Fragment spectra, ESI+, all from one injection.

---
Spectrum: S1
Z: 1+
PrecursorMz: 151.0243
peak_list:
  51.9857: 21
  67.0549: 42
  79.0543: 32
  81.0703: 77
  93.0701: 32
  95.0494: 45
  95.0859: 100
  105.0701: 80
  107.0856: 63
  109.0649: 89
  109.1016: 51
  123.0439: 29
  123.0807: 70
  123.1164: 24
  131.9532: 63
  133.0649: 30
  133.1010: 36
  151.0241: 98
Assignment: No formula scored well. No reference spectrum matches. Eluted at 483 s.

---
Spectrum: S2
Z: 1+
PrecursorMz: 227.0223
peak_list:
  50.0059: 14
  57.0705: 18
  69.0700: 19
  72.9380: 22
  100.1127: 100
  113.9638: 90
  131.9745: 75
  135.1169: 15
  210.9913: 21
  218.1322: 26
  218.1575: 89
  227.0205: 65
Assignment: Reads as inorganic or metal-containing ion. This scan alone may not settle the call. Eluted at 483 s.

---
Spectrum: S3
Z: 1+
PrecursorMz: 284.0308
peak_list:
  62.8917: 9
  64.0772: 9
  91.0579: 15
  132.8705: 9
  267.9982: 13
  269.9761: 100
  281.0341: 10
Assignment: Reads as inorganic or metal-containing ion. Eluted at 484 s.

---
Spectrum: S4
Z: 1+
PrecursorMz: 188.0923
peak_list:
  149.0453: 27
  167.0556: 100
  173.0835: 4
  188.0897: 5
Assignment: Reads as siloxane background ion. Eluted at 484 s.

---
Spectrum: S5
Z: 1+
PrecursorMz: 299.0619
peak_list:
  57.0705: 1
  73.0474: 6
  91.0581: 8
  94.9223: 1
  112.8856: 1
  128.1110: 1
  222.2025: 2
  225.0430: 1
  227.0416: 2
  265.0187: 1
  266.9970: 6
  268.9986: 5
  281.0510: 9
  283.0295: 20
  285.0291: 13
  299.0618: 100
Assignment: Reads as metal adduct ion. Eluted at 488 s.

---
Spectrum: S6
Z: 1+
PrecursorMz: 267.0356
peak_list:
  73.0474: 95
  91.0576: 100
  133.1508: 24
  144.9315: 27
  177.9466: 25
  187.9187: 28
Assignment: Reads as metal adduct ion. Eluted at 488 s.

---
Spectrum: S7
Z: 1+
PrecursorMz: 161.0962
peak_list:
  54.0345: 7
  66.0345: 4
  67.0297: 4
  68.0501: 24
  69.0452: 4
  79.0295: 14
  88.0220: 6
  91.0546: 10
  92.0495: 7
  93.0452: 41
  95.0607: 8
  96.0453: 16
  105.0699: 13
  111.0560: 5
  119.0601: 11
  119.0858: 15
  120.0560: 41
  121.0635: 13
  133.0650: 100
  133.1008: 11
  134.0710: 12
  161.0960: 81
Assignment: Neutral losses: CO to 133.1008, C2H4 to 133.0650, C2H2O to 119.0858. Ion formula probably C11H13O+. Eluted at 492 s.

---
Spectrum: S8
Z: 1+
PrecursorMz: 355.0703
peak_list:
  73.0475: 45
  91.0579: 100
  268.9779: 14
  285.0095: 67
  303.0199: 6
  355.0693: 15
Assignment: Reads as siloxane background ion. Eluted at 493 s.

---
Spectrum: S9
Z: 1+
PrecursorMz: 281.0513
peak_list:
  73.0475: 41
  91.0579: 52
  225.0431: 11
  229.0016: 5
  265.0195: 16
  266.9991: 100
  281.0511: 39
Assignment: Reads as siloxane background ion. Eluted at 497 s.

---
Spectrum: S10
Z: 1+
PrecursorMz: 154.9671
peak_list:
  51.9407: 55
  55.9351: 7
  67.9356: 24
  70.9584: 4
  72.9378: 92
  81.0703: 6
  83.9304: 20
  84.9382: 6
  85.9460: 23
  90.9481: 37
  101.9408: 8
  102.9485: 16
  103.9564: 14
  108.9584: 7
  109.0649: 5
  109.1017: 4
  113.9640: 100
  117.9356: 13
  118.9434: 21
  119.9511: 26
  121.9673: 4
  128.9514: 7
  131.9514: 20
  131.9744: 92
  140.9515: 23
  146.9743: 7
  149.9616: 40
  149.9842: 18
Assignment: Reads as inorganic or metal-containing ion. Eluted at 500 s.

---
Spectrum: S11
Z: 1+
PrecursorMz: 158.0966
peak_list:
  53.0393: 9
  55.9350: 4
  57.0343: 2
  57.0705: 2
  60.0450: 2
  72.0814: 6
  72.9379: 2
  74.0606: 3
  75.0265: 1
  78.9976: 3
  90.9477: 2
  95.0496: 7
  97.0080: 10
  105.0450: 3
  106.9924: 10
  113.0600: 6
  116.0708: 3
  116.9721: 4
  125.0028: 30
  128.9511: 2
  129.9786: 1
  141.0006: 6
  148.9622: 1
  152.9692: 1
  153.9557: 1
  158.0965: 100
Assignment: Low-mass fragments fit 57.0705 C4H9+, 53.0393 C4H5+. No formula scored well. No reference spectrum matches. Eluted at 501 s.

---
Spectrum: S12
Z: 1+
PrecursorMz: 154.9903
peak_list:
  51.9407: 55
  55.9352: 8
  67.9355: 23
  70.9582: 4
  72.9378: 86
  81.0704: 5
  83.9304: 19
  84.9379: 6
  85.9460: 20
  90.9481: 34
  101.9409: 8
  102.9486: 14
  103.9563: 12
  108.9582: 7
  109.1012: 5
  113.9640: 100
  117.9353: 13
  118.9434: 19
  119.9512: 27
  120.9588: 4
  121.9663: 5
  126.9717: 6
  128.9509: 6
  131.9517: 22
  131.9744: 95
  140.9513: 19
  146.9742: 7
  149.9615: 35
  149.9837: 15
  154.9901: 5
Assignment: Reads as inorganic or metal-containing ion. Eluted at 503 s.

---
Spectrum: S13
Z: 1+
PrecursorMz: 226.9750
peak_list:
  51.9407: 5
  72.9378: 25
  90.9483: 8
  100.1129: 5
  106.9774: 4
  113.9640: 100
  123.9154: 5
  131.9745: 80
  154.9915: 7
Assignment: Reads as inorganic or metal-containing ion. Eluted at 503 s.

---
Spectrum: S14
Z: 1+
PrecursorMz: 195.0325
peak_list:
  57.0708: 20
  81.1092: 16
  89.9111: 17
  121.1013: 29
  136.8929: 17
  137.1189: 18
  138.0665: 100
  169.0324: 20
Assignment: No formula scored well. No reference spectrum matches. Eluted at 505 s.

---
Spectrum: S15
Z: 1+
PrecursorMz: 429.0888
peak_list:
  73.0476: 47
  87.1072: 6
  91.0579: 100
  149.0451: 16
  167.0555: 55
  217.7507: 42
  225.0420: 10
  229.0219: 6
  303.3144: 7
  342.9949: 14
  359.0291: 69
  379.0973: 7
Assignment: Reads as siloxane background ion. Eluted at 513 s.

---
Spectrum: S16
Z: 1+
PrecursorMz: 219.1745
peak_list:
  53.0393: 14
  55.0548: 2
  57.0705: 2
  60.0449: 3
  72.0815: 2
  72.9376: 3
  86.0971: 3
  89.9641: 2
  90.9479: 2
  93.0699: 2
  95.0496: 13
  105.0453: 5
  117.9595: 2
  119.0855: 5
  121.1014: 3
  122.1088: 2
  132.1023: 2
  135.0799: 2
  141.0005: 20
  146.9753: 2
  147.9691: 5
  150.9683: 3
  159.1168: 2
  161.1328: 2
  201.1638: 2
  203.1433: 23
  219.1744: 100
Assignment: Neutral losses: H2O to 201.1638. Low-mass fragments fit 119.0855 C9H11+, 95.0496 C6H7O+, 53.0393 C4H5+. No formula scored well. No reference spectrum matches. Eluted at 514 s.

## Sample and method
Run details: run type: pooled QC
Title: ChemProp2-Xenobiotic Metabolism
